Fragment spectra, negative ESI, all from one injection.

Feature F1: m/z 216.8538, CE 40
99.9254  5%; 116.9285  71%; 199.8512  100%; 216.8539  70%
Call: Likely inorganic or metal-containing ion. (p = 0.80). It comes off at 21.7 min.

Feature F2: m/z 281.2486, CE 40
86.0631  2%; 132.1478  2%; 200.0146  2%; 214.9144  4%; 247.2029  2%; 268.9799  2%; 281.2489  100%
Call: Ion formula probably C18H33O2-. It comes off at 21.7 min.

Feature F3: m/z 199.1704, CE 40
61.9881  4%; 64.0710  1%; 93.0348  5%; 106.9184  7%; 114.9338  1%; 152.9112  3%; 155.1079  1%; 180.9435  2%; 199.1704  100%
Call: Ion formula probably C12H23O2-. It comes off at 21.7 min.

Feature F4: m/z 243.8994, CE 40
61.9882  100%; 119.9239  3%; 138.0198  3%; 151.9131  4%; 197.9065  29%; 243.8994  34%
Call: Likely inorganic or metal-containing ion. This scan alone may not settle the call. (p = 0.78). It comes off at 21.7 min.

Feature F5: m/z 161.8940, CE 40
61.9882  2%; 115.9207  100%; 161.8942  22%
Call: Likely inorganic or metal-containing ion. (p = 0.80) The spectrum may be mixed. It comes off at 21.7 min.

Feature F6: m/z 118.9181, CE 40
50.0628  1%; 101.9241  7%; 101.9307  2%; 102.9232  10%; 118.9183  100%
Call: Likely inorganic or metal-containing ion. (p = 0.80). It comes off at 21.7 min.

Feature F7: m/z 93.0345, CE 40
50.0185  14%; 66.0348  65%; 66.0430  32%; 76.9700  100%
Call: Ion formula probably C6H5O-. Some main peaks are unassigned, so the spectrum may be mixed. It comes off at 21.7 min.

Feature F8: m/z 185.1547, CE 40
113.0799  3%; 141.0921  9% C8H13O2-; 185.1547  100% C11H21O2- (precursor)
Call: Likely formula C11H22O2 ([M-H]-, ion C11H21O2-). This scan alone may not settle the call. (p = 0.83). It comes off at 21.7 min.

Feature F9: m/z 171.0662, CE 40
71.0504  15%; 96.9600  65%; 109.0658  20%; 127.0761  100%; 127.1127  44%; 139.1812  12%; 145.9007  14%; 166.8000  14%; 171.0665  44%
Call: The ion is C8H11O4-. The spectrum may be mixed. It comes off at 21.7 min.

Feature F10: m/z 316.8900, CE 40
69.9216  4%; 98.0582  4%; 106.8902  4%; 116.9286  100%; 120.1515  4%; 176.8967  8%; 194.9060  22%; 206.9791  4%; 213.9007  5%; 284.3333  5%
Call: Likely inorganic or metal-containing ion. This scan alone may not settle the call. (p = 0.78). It comes off at 21.7 min.

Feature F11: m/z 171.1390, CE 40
59.0135  1% C2H3O2-; 96.9597  3%; 99.0813  1% C6H11O-; 127.0766  3% C7H11O2-; 127.1125  2% C8H15O-; 157.0765  1%; 171.1391  100% C10H19O2- (precursor)
Call: Likely formula C10H20O2 ([M-H]-, ion C10H19O2-). (p = 0.98). It comes off at 21.7 min.

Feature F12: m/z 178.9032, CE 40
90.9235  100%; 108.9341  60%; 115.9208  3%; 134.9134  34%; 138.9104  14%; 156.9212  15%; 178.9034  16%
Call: Likely inorganic or metal-containing ion. (p = 0.80). It comes off at 21.7 min.

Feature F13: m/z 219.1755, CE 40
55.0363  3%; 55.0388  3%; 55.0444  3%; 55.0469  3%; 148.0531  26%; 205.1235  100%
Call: Ion formula probably C15H23O-. Some main peaks are unassigned, so the spectrum may be mixed. It comes off at 21.8 min.

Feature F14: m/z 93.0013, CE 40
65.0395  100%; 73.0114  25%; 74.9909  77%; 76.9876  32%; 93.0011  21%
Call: Ion formula probably C2H5O2S-. Another ion of the same compound would help confirm this. The spectrum may be mixed. It comes off at 21.8 min.

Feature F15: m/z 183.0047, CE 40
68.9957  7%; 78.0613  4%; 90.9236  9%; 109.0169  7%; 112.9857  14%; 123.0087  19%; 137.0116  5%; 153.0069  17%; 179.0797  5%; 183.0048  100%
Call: Likely formula C6H4N2O5 ([M-H]-, ion C6H3N2O5-). The spectrum may be mixed. It comes off at 21.8 min.

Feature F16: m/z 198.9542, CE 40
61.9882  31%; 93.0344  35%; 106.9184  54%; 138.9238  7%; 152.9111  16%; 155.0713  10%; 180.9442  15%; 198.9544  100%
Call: Losses from the precursor: C2H6O to 152.9111. The spectrum may be mixed. It comes off at 21.8 min.

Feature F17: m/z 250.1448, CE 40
61.9881  4%; 79.9573  3%; 138.0529  2%; 160.0167  2%; 166.0540  9%; 178.0509  10% C9H8NO3-; 179.0577  3%; 218.1193  3% C13H16NO2-; 234.1143  4% C13H16NO3-; 250.1451  100% C14H20NO3- (precursor)
Call: Ion formula probably C14H20NO3-. (p = 0.83). It comes off at 21.8 min.

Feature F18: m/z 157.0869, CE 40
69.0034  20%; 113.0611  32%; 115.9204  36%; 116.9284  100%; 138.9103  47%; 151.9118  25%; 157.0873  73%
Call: Likely formula C8H14O3 ([M-H]-, ion C8H13O3-). The spectrum may be mixed. It comes off at 21.8 min.

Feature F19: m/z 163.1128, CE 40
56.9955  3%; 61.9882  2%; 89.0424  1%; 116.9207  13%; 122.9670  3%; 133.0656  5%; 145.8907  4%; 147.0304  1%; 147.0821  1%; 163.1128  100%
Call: The ion is C11H15O-. It comes off at 21.8 min.

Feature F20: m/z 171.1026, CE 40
71.0501  10% C4H7O-; 96.9598  26%; 97.0670  7%; 127.0767  44% C7H11O2-; 127.1124  22% C8H15O-; 153.0917  8% C9H13O2-; 159.2008  6%; 162.9900  7%; 166.0897  7%; 171.1038  100% C9H15O3- (precursor)
Call: Ion formula probably C9H15O3-. (p = 0.90) The spectrum may be mixed. It comes off at 21.8 min.

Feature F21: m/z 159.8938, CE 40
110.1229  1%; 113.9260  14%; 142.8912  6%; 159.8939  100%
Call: Likely inorganic or metal-containing ion. (p = 0.80). It comes off at 21.8 min.

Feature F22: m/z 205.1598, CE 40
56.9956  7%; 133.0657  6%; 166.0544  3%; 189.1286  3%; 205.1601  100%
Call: Likely formula C14H22O ([M-H]-, ion C14H21O-). It comes off at 21.8 min.

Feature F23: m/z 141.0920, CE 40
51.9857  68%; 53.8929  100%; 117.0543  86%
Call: Ion formula probably C8H13O2-. Some main peaks are unassigned, so the spectrum may be mixed. The spectrum may be mixed. It comes off at 21.8 min.

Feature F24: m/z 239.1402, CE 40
61.9883  6%; 74.9907  4%; 85.0659  16% C5H9O-; 116.9287  12%; 126.0924  65% C7H12NO-; 160.8927  7%; 194.9055  10%; 207.0404  6%; 223.0287  32%; 239.1407  100% C12H19N2O3- (precursor)
Call: Ion formula probably C12H19N2O3-. (p = 0.62). It comes off at 21.9 min.

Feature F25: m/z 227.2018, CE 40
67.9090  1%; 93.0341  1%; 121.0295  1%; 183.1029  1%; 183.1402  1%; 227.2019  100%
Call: Likely formula C14H28O2 ([M-H]-, ion C14H27O2-). It comes off at 21.9 min.

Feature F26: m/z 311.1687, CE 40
51.9273  2%; 170.0049  3%; 183.0120  43% C8H7O3S-; 184.0201  7% C8H8O3S-•; 294.7043  2%; 311.1690  100% C17H27O3S- (precursor)
Call: Likely 4-undecylbenzenesulfonic acid, CCCCCCCCCCCc1ccc(S(=O)(=O)O)cc1 or a close isomer (C17H28O3S, [M-H]-). (p = 0.71). It comes off at 21.9 min.
Possible structures for C17H28O3S [M-H]- (probability): 4-undecylbenzenesulfonic acid, CCCCCCCCCCCc1ccc(S(=O)(=O)O)cc1 (71%); 4-undecan-3-ylbenzenesulfonic acid, CCCCCCCCC(CC)c1ccc(S(=O)(=O)O)cc1 (4%); other (25%)

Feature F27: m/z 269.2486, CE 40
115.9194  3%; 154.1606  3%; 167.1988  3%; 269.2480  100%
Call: Ion formula probably C17H33O2-. It comes off at 21.9 min.

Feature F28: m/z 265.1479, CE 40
78.9588  4%; 96.9601  100% HO4S-; 179.0546  4%; 226.9534  3%; 265.1472  91% C12H25O4S- (precursor)
Call: Likely formula C12H26O4S ([M-H]-, ion C12H25O4S-). (p = 0.84). It comes off at 21.9 min.
Possible structures for C12H26O4S [M-H]- (probability): Dodecyl sulfate, CCCCCCCCCCCCOS(=O)(=O)O (30%); other (70%)

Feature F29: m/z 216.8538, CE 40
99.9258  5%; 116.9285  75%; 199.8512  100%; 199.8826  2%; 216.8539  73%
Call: Likely inorganic or metal-containing ion. (p = 0.80). It comes off at 21.9 min.

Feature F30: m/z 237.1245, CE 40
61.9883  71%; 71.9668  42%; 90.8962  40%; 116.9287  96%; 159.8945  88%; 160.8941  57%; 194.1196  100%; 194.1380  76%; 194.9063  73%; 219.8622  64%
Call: The ion is C12H17N2O3-. Some main peaks are unassigned, so the spectrum may be mixed. It comes off at 21.9 min.

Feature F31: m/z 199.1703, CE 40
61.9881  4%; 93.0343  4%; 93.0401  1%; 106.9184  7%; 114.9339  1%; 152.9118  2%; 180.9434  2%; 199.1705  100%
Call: Ion formula probably C12H23O2-. It comes off at 21.9 min.

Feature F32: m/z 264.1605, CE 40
61.9882  16%; 153.0065  5%; 178.0511  56% C9H8NO3-; 196.8538  5%; 261.8489  5%; 264.1608  100% C15H22NO3- (precursor)
Call: Ion formula probably C15H22NO3-. (p = 0.84). It comes off at 21.9 min.

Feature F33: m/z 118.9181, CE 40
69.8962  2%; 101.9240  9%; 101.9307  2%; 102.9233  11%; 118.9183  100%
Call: Likely inorganic or metal-containing ion. (p = 0.80). It comes off at 21.9 min.

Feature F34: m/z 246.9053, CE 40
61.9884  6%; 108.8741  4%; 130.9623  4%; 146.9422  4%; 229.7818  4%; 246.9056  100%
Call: Likely inorganic or metal-containing ion. (p = 0.65). It comes off at 21.9 min.

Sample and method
Instrument: Thermo Q Exactive HF-X Orbitrap
Preparation in this study: Serum extracted with 10 volumes ice-cold 80% methanol with 13C6-hippuric acid internal standard; HILIC (SeQuant ZIC-pHILIC) LC-MS on Q Exactive HF-X, full MS with polarity switching; pooled QC with data-dependent MS/MS.
Method: negative ion data-dependent MS/MS
Run type: pooled QC
Run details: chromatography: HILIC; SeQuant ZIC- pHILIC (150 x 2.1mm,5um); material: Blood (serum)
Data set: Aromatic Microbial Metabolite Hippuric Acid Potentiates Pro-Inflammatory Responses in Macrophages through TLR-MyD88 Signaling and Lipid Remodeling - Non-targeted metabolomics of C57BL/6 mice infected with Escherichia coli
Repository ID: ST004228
